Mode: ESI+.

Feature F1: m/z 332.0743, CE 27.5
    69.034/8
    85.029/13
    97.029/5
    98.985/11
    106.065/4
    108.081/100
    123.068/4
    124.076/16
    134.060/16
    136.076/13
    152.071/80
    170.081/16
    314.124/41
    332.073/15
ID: Fragments with one fitting formula: 170.081 C8H12NO3+, 152.071 C8H10NO2+, 136.076 C8H10NO+, 124.076 C7H10NO+, 108.081 C7H10N+. No formula scored well. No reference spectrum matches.

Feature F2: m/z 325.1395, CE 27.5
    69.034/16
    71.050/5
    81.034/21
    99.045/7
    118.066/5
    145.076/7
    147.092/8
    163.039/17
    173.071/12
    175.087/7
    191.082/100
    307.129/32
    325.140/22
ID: [M+H]+ of C15H20N2O6, probably Quinoxalinedione + 2Methyl +, Cc1cc2[nH]c(=O)c(=O)n(CC(O)C(O)C(O)CO)c2cc1C. Likely class: Diazanaphthalenes.
Ranked candidates for C15H20N2O6 [M+H]+: Quinoxalinedione + 2Methyl +, Cc1cc2[nH]c(=O)c(=O)n(CC(O)C(O)C(O)CO)c2cc1C, p=75% | none of these, p=25%
Assigned peaks: 69.034: C4H5O+ | 71.050: C4H7O+ | 81.034: C5H5O+ | 99.045: C5H7O2+ | 118.066: C8H8N+ | 145.076: C9H9N2+ | 147.092: C9H11N2+ | 163.039: C9H7O3+ | 173.071: C10H9N2O+ | 175.087: C10H11N2O+ | 191.082: C10H11N2O2+ (*n1c(=O)c(=O)[nH]c2cc(C)c(C)cc21) | 307.129: C15H19N2O5+ | 325.140: C15H21N2O6+ precursor

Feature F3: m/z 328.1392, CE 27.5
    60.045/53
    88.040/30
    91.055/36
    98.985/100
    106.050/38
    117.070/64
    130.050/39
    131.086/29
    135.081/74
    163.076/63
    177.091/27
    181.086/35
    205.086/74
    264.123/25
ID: C15H22NO7+; most likely C15H21NO7 as [M+H]+. No structure assigned.
Assigned peaks: 60.045: C2H6NO+ | 88.040: C3H6NO2+ | 91.055: C7H7+ | 106.050: C3H8NO3+ | 117.070: C9H9+ | 130.050: C5H8NO3+ | 131.086: C10H11+ | 135.081: C9H11O+ | 163.076: C10H11O2+ | 177.091: C11H13O2+ | 181.086: C10H13O3+ | 205.086: C12H13O3+ | 264.123: C14H18NO4+

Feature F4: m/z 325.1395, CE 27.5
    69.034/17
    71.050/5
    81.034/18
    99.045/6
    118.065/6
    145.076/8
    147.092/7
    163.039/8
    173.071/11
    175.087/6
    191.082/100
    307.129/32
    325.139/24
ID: [M+H]+ of C15H20N2O6, probably Quinoxalinedione + 2Methyl +, Cc1cc2[nH]c(=O)c(=O)n(CC(O)C(O)C(O)CO)c2cc1C. Likely class: Diazanaphthalenes.
Ranked candidates for C15H20N2O6 [M+H]+: Quinoxalinedione + 2Methyl +, Cc1cc2[nH]c(=O)c(=O)n(CC(O)C(O)C(O)CO)c2cc1C, p=83% | none of these, p=17%
Assigned peaks: 69.034: C4H5O+ | 71.050: C4H7O+ | 81.034: C5H5O+ | 99.045: C5H7O2+ | 118.065: C8H8N+ | 145.076: C9H9N2+ | 147.092: C9H11N2+ | 163.039: C9H7O3+ | 173.071: C10H9N2O+ | 175.087: C10H11N2O+ | 191.082: C10H11N2O2+ (*n1c(=O)c(=O)[nH]c2cc(C)c(C)cc21) | 307.129: C15H19N2O5+ | 325.139: C15H21N2O6+ precursor

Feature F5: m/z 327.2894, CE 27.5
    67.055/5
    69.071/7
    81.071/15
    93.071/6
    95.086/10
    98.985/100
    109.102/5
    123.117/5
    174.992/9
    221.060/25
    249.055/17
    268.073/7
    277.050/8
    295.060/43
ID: Ion formula probably C20H39O3+. The call may need more than this one scan. Some main peaks are unassigned, so the spectrum may be mixed.

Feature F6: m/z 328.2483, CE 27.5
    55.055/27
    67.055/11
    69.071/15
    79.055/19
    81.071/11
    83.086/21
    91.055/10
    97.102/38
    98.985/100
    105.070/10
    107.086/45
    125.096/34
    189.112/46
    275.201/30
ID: Composition C18H34NO4+; not identified further.
Assigned peaks: 55.055: C4H7+ | 67.055: C5H7+ | 69.071: C5H9+ | 79.055: C6H7+ | 81.071: C6H9+ | 83.086: C6H11+ | 91.055: C7H7+ | 97.102: C7H13+ | 105.070: C8H9+ | 107.086: C8H11+ | 125.096: C8H13O+ | 189.112: C9H17O4+ | 275.201: C18H27O2+

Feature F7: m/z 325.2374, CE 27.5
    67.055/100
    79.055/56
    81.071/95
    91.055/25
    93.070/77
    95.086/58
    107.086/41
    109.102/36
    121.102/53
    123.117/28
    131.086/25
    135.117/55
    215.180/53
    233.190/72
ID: Likely the lipid MG 16:3 (C19H32O4, [M+H]+).
Assigned peaks: 67.055: C5H7+ | 79.055: C6H7+ | 81.071: C6H9+ | 91.055: C7H7+ | 93.070: C7H9+ | 95.086: C7H11+ | 107.086: C8H11+ | 109.102: C8H13+ | 121.102: C9H13+ | 123.117: C9H15+ | 131.086: C10H11+ | 135.117: C10H15+ | 215.180: C16H23+ | 233.190: C16H25O+

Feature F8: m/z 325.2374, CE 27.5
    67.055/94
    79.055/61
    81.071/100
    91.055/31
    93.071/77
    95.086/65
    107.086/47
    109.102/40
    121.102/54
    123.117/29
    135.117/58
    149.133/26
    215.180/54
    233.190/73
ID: Likely the lipid MG 16:3 (C19H32O4, [M+H]+).
Assigned peaks: 67.055: C5H7+ | 79.055: C6H7+ | 81.071: C6H9+ | 91.055: C7H7+ | 93.071: C7H9+ | 95.086: C7H11+ | 107.086: C8H11+ | 109.102: C8H13+ | 121.102: C9H13+ | 123.117: C9H15+ | 135.117: C10H15+ | 149.133: C11H17+ | 215.180: C16H23+ | 233.190: C16H25O+

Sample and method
Study organism: Perilla frutescens
Acquired on: Q Exactive
Project: Reference metabolome of Perilla frutescens, several tissues, redundant spectra removed
